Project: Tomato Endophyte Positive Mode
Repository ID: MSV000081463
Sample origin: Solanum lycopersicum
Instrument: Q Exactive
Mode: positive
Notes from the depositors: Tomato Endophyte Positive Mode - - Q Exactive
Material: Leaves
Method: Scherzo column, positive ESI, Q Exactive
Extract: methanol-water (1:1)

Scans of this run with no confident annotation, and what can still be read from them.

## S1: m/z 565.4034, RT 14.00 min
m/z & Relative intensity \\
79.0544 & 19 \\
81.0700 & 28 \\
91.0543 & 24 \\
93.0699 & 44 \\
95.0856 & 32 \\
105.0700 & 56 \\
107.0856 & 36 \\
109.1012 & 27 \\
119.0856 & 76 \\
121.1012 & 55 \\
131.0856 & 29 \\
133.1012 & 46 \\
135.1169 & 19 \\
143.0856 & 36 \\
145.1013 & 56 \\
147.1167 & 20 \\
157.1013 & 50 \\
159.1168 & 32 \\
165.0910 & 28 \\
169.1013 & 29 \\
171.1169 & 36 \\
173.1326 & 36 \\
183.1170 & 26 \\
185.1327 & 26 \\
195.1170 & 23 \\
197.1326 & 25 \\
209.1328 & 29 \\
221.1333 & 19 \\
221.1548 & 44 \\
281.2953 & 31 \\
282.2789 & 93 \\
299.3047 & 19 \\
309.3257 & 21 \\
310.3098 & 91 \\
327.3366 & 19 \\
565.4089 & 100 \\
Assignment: Candidate ion formulas, none certain: C32H57N2O4S+, score 0.10. Fragments with one fitting formula: 173.1326 C13H17+, 171.1169 C13H15+, 169.1013 C13H13+, 159.1168 C12H15+, 157.1013 C12H13+, 147.1167 C11H15+, 145.1013 C11H13+, 143.0856 C11H11+, 135.1169 C10H15+, 133.1012 C10H13+, 131.0856 C10H11+, 121.1012 C9H13+, 119.0856 C9H11+, 109.1012 C8H13+, 107.0856 C8H11+, 105.0700 C8H9+, 95.0856 C7H11+, 93.0699 C7H9+, 91.0543 C7H7+, 81.0700 C6H9+, 79.0544 C6H7+. Often a marker: 91.0543 (benzyl or tropylium); isomers are possible.

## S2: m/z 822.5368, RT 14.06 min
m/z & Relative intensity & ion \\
79.0544 & 24 & C6H7+ \\
81.0701 & 36 & C6H9+ \\
83.0856 & 7 & C6H11+ \\
91.0543 & 18 & C7H7+ \\
93.0699 & 31 & C7H9+ \\
95.0491 & 8 & C6H7O+ \\
95.0855 & 29 & C7H11+ \\
97.0285 & 6 & C5H5O2+ \\
97.0649 & 4 & C6H9O+ \\
97.1012 & 9 & C7H13+ \\
105.0699 & 14 & C8H9+ \\
107.0491 & 4 & C7H7O+ \\
107.0856 & 22 & C8H11+ \\
109.0648 & 4 & C7H9O+ \\
109.1012 & 16 & C8H13+ \\
117.0698 & 5 & C9H9+ \\
119.0856 & 14 & C9H11+ \\
121.1012 & 16 & C9H13+ \\
123.1167 & 4 & C9H15+ \\
125.0962 & 7 & C8H13O+ \\
131.0856 & 11 & C10H11+ \\
133.1012 & 13 & C10H13+ \\
135.1168 & 8 & C10H15+ \\
145.1011 & 9 & C11H13+ \\
147.0805 & 5 & C10H11O+ \\
147.1168 & 7 & C11H15+ \\
149.1327 & 6 & C11H17+ \\
159.1172 & 5 & C12H15+ \\
223.1330 & 16 & C13H19O3+ \\
261.2206 & 6 & C18H29O+ \\
273.1844 & 14 & C18H25O2+ \\
291.1951 & 100 & C18H27O3+ \\
335.2579 & 57 & C21H35O3+ \\
365.2325 & 31 & C21H33O5+ \\
447.3456 & 7 & C28H47O4+ \\
625.4468 & 43 & C39H61O6+ \\
Assignment: C45H76NO12+; most likely C45H72O12 as [M+NH4]+. No structure assigned.

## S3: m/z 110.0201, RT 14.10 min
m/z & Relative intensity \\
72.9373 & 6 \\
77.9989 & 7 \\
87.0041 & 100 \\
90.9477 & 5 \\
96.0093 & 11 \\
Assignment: Reads as magnesium adduct ion (MgC2H4N3O+).

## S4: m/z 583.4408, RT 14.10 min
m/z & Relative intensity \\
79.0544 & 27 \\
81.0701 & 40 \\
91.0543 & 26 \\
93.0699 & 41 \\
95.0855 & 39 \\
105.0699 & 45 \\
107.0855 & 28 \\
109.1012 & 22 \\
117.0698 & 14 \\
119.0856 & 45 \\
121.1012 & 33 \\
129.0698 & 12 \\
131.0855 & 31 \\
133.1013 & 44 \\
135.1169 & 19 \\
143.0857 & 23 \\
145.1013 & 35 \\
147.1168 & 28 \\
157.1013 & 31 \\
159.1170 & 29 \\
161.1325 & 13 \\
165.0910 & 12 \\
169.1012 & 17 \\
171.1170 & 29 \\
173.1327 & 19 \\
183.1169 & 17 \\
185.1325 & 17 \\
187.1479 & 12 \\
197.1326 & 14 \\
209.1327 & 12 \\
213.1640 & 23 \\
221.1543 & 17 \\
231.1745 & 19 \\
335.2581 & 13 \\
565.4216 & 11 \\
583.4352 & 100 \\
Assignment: Candidate ion formulas, none certain: C30H63O10+, score 0.71. The first would be C30H62O10 as [M+H]+. If C30H63O10+: main product ions: 231.1745 C16H23O+, 221.1543 C14H21O2+, 213.1640 C16H21+, 209.1327 C16H17+, 197.1326 C15H17+, 187.1479 C14H19+, 185.1325 C14H17+, 183.1169 C14H15+, 173.1327 C13H17+, 171.1170 C13H15+, 169.1012 C13H13+, 165.0910 C10H13O2+, 161.1325 C12H17+, 159.1170 C12H15+, 157.1013 C12H13+, 147.1168 C11H15+, 145.1013 C11H13+, 143.0857 C11H11+, 135.1169 C10H15+, 133.1013 C10H13+, 131.0855 C10H11+, 129.0698 C10H9+, 121.1012 C9H13+, 119.0856 C9H11+, 117.0698 C9H9+, 109.1012 C8H13+, 107.0855 C8H11+, 105.0699 C8H9+, 95.0855 C7H11+, 93.0699 C7H9+, 91.0543 C7H7+, 81.0701 C6H9+, 79.0544 C6H7+.

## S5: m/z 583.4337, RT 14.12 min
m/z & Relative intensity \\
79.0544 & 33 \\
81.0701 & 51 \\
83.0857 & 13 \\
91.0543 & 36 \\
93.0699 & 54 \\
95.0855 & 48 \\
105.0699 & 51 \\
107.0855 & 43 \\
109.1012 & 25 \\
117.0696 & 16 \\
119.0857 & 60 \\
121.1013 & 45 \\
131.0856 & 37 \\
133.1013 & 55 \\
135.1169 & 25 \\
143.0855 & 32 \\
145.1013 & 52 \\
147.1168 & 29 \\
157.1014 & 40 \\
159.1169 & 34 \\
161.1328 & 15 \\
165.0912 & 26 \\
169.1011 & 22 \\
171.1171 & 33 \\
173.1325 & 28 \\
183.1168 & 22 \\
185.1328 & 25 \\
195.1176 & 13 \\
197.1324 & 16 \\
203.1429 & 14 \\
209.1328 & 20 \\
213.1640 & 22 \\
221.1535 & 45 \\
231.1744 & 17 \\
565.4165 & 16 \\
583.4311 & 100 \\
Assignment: Candidate ion formulas, none certain: C37H59O5+, score 0.26. Fragments with one fitting formula: 173.1325 C13H17+, 171.1171 C13H15+, 169.1011 C13H13+, 161.1328 C12H17+, 159.1169 C12H15+, 157.1014 C12H13+, 147.1168 C11H15+, 145.1013 C11H13+, 143.0855 C11H11+, 135.1169 C10H15+, 133.1013 C10H13+, 131.0856 C10H11+, 121.1013 C9H13+, 119.0857 C9H11+, 117.0696 C9H9+, 109.1012 C8H13+, 107.0855 C8H11+, 105.0699 C8H9+, 95.0855 C7H11+, 93.0699 C7H9+, 91.0543 C7H7+, 83.0857 C6H11+, 81.0701 C6H9+, 79.0544 C6H7+. Often a marker: 91.0543 (benzyl or tropylium); isomers are possible.

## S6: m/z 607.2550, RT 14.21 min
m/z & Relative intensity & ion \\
79.0546 & 3 & C6H7+ \\
81.0700 & 6 & C6H9+ \\
83.0856 & 1 & C6H11+ \\
91.0544 & 5 & C7H7+ \\
93.0699 & 4 & C7H9+ \\
95.0859 & 4 & C7H11+ \\
97.1014 & 1 & C7H13+ \\
105.0700 & 4 & C8H9+ \\
107.0856 & 6 & C8H11+ \\
109.1013 & 1 & C8H13+ \\
117.0696 & 1 & C9H9+ \\
119.0854 & 4 & C9H11+ \\
121.1011 & 4 & C9H13+ \\
125.0963 & 3 & C8H13O+ \\
131.0859 & 3 & C10H11+ \\
133.1011 & 2 & C10H13+ \\
145.1011 & 2 & C11H13+ \\
147.1170 & 1 & C11H15+ \\
159.1167 & 3 & C12H15+ \\
173.1330 & 1 & C13H17+ \\
175.0155 & 1 &  \\
275.1994 & 8 &  \\
417.1686 & 1 &  \\
419.2227 & 4 &  \\
431.1871 & 3 &  \\
433.1999 & 1 &  \\
445.2021 & 3 & C29H25N4O+ \\
446.2100 & 4 &  \\
447.2191 & 6 &  \\
447.3466 & 1 &  \\
474.2046 & 6 &  \\
475.2116 & 4 &  \\
519.2413 & 14 &  \\
547.2340 & 27 & C33H31N4O4+ \\
579.2607 & 9 & C34H35N4O5+ \\
607.2554 & 100 & C35H35N4O6+ precursor \\
Assignment: Tentative composition C35H35N4O6+. A better scan would help confirm this.

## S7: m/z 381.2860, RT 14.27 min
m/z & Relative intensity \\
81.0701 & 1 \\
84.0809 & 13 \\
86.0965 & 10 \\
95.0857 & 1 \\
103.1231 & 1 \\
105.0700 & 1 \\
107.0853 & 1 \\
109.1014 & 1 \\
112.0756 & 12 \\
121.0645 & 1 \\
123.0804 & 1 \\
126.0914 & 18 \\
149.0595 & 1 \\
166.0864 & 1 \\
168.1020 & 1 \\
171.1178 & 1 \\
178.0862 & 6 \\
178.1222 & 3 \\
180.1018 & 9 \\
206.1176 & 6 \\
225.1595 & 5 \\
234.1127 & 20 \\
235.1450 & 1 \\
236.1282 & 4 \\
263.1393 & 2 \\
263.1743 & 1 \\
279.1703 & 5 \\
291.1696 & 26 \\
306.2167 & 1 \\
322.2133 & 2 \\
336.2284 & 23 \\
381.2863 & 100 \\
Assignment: Candidate ion formulas, none certain: C20H37N4O3+, score 0.17. Mass differences fit C2H7N to 336.2284. Fragments with one fitting formula: 126.0914 C7H12NO+, 86.0965 C5H12N+, 84.0809 C5H10N+. Often a marker: 86.0965 (leucine or isoleucine immonium), 84.0809 (lysine or pipecolate immonium); isomers are possible.

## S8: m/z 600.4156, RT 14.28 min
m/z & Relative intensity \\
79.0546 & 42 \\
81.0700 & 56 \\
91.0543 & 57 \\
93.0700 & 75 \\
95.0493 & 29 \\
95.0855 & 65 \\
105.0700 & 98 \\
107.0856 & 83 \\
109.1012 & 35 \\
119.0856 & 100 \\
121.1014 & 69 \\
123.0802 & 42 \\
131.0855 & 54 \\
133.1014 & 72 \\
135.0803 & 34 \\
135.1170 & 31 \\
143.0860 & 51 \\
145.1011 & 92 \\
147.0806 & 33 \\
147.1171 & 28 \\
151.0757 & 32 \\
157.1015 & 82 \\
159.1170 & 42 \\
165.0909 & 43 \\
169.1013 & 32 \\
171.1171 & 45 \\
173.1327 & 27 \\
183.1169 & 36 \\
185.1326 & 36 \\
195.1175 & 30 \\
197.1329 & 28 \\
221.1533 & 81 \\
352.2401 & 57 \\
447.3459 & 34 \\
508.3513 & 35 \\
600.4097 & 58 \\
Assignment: Fragments with one fitting formula: 173.1327 C13H17+, 171.1171 C13H15+, 169.1013 C13H13+, 159.1170 C12H15+, 157.1015 C12H13+, 147.1171 C11H15+, 145.1011 C11H13+, 143.0860 C11H11+, 135.1170 C10H15+, 133.1014 C10H13+, 131.0855 C10H11+, 121.1014 C9H13+, 119.0856 C9H11+, 109.1012 C8H13+, 107.0856 C8H11+, 105.0700 C8H9+, 95.0855 C7H11+, 95.0493 C6H7O+, 93.0700 C7H9+, 91.0543 C7H7+, 81.0700 C6H9+, 79.0546 C6H7+. Often a marker: 91.0543 (benzyl or tropylium); isomers are possible.

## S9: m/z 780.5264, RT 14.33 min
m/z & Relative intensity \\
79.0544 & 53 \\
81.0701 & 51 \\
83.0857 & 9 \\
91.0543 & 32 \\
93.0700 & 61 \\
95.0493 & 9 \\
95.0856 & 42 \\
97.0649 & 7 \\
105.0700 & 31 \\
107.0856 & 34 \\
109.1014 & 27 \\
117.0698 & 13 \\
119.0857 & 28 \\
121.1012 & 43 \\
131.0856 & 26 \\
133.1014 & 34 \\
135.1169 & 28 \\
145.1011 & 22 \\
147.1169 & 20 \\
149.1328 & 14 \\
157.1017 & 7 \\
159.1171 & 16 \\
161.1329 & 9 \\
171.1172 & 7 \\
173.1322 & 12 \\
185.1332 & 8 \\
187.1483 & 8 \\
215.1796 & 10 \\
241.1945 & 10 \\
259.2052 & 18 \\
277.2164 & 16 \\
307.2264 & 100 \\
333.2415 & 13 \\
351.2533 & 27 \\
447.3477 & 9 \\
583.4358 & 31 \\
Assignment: Fragments with one fitting formula: 173.1322 C13H17+, 171.1172 C13H15+, 161.1329 C12H17+, 159.1171 C12H15+, 157.1017 C12H13+, 149.1328 C11H17+, 147.1169 C11H15+, 145.1011 C11H13+, 135.1169 C10H15+, 133.1014 C10H13+, 131.0856 C10H11+, 121.1012 C9H13+, 119.0857 C9H11+, 117.0698 C9H9+, 109.1014 C8H13+, 107.0856 C8H11+, 105.0700 C8H9+, 97.0649 C6H9O+, 95.0856 C7H11+, 95.0493 C6H7O+, 93.0700 C7H9+, 91.0543 C7H7+, 83.0857 C6H11+, 81.0701 C6H9+, 79.0544 C6H7+. Often a marker: 91.0543 (benzyl or tropylium); isomers are possible.

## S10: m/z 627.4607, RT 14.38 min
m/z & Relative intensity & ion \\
71.0859 & 2 & C5H11+ \\
79.0543 & 4 & C6H7+ \\
81.0701 & 9 & C6H9+ \\
91.0542 & 3 & C7H7+ \\
91.0580 & 2 &  \\
93.0700 & 6 & C7H9+ \\
95.0855 & 8 & C7H11+ \\
97.0647 & 1 & C6H9O+ \\
97.1011 & 2 & C7H13+ \\
99.0806 & 1 & C6H11O+ \\
105.0699 & 3 & C8H9+ \\
107.0858 & 5 & C8H11+ \\
109.1014 & 5 & C8H13+ \\
117.0702 & 1 & C9H9+ \\
119.0856 & 5 & C9H11+ \\
121.1011 & 5 & C9H13+ \\
131.0856 & 3 & C10H11+ \\
133.1013 & 5 & C10H13+ \\
135.1172 & 3 & C10H15+ \\
145.1014 & 5 & C11H13+ \\
147.1170 & 2 & C11H15+ \\
159.1170 & 3 & C12H15+ \\
161.1326 & 2 & C12H17+ \\
171.1175 & 2 & C13H15+ \\
173.1331 & 1 & C13H17+ \\
275.2002 & 3 & C18H27O2+ \\
277.2159 & 1 & C18H29O2+ \\
285.0097 & 2 &  \\
313.2722 & 3 &  \\
315.1929 & 22 & C18H28NaO3+ \\
335.2572 & 2 &  \\
355.0703 & 4 &  \\
371.2196 & 11 & C21H32NaO4+ \\
447.3458 & 4 &  \\
609.4529 & 4 &  \\
627.4603 & 100 & C37H64NaO6+ precursor \\
Assignment: C37H64NaO6+; most likely C37H64O6 as [M+Na]+. No structure assigned.

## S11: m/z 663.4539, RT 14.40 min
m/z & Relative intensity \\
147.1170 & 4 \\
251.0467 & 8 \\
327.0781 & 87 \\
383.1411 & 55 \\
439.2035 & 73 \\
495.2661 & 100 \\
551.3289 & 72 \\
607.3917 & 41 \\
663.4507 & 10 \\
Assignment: Candidate ion formulas, none certain: C42H64O4P+, score 0.53. The first would be C42H63O4P as [M+H]+. If C42H64O4P+: assigned ions: 607.3917 C38H56O4P+, 551.3289 C34H48O4P+, 495.2661 C30H40O4P+, 439.2035 C26H32O4P+, 383.1411 C22H24O4P+, 327.0781 C18H16O4P+, 251.0467 C12H12O4P+, 147.1170 C11H15+. Mass differences fit C4H8 to 607.3917.

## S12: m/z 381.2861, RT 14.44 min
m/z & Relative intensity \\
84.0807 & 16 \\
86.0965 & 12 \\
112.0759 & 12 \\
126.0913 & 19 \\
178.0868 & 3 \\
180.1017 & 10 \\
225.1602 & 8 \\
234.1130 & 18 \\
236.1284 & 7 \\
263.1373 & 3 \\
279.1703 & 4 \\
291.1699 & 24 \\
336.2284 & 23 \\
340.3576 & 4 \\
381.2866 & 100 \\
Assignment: Candidate ion formulas, none certain: C20H37N4O3+, score 0.47. Mass differences fit C2H7N to 336.2284. Fragments with one fitting formula: 126.0913 C7H12NO+, 112.0759 C6H10NO+, 86.0965 C5H12N+, 84.0807 C5H10N+. Often a marker: 86.0965 (leucine or isoleucine immonium), 84.0807 (lysine or pipecolate immonium); isomers are possible.

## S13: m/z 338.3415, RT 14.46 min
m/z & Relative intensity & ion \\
71.0858 & 23 & C5H11+ \\
79.0545 & 4 & C6H7+ \\
81.0701 & 36 & C6H9+ \\
83.0857 & 56 & C6H11+ \\
85.1013 & 15 & C6H13+ \\
86.0602 & 6 & C4H8NO+ \\
86.0965 & 3 & C5H12N+ \\
93.0701 & 18 & C7H9+ \\
95.0856 & 37 & C7H11+ \\
97.0649 & 13 & C6H9O+ \\
97.1011 & 48 & C7H13+ \\
100.0759 & 13 & C5H10NO+ \\
107.0856 & 16 & C8H11+ \\
109.1014 & 26 & C8H13+ \\
111.0806 & 12 & C7H11O+ \\
111.1170 & 19 & C8H15+ \\
114.0915 & 11 & C6H12NO+ \\
121.1014 & 29 & C9H13+ \\
123.1171 & 14 & C9H15+ \\
125.0964 & 7 & C8H13O+ \\
125.1327 & 4 & C9H17+ \\
128.1069 & 7 & C7H14NO+ \\
135.1167 & 23 & C10H15+ \\
137.1323 & 5 & C10H17+ \\
139.0984 & 3 &  \\
139.1113 & 5 & C9H15O+ \\
142.1226 & 5 & C8H16NO+ \\
149.1326 & 18 & C11H17+ \\
163.1483 & 15 & C12H19+ \\
167.1432 & 3 & C11H19O+ \\
174.8714 & 3 &  \\
177.1633 & 4 & C13H21+ \\
237.2198 & 3 &  \\
303.3044 & 29 & C22H39+ \\
321.3155 & 41 & C22H41O+ \\
338.3412 & 100 & C22H44NO+ precursor \\
Assignment: C22H44NO+; most likely C22H43NO as [M+H]+. No structure assigned.

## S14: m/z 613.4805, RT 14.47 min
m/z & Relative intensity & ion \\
79.0545 & 12 & C6H7+ \\
81.0701 & 23 & C6H9+ \\
83.0856 & 7 & C6H11+ \\
91.0544 & 11 & C7H7+ \\
93.0699 & 18 & C7H9+ \\
95.0856 & 20 & C7H11+ \\
105.0700 & 15 & C8H9+ \\
107.0856 & 11 & C8H11+ \\
109.1012 & 10 & C8H13+ \\
117.0698 & 5 & C9H9+ \\
119.0856 & 19 & C9H11+ \\
121.1012 & 10 & C9H13+ \\
123.1169 & 5 & C9H15+ \\
131.0856 & 16 & C10H11+ \\
133.1013 & 12 & C10H13+ \\
135.1168 & 6 & C10H15+ \\
143.0855 & 8 & C11H11+ \\
145.1013 & 18 & C11H13+ \\
147.1170 & 7 & C11H15+ \\
149.1329 & 5 & C11H17+ \\
157.1013 & 8 & C12H13+ \\
159.1171 & 10 & C12H15+ \\
161.1327 & 8 & C12H17+ \\
171.1172 & 8 & C13H15+ \\
173.1329 & 7 & C13H17+ \\
175.1485 & 6 & C13H19+ \\
185.1327 & 6 & C14H17+ \\
187.1482 & 7 & C14H19+ \\
199.1477 & 6 & C15H19+ \\
201.1643 & 6 & C15H21+ \\
211.1489 & 5 & C16H19+ \\
447.3485 & 7 & C28H47O4+ \\
521.4354 & 12 & C36H57O2+ \\
539.4452 & 5 & C36H59O3+ \\
595.4715 & 8 & C39H63O4+ \\
613.4830 & 100 & C39H65O5+ precursor \\
Assignment: Tentative composition C39H65O5+.

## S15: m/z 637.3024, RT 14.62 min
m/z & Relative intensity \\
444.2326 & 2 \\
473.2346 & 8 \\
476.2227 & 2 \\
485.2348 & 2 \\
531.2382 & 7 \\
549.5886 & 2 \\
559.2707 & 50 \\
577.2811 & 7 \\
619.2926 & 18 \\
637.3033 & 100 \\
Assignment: Candidate ion formulas, none certain: C24H49N2O17+, score 0.39; C37H41N4O6+, score 0.22. Mass differences fit H2O to 619.2926, C2H4O2 to 577.2811.

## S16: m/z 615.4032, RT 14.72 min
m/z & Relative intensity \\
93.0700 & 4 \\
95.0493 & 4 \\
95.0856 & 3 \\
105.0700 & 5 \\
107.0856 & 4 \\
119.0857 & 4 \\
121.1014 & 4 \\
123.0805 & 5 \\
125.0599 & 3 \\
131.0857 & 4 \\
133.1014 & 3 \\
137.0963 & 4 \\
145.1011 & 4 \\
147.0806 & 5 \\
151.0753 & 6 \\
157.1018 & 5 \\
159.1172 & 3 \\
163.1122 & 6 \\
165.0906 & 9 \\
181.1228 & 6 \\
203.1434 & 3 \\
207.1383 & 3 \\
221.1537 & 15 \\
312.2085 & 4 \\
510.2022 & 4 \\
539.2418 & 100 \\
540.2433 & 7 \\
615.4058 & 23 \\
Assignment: Fragments with one fitting formula: 163.1122 C11H15O+, 123.0805 C8H11O+.
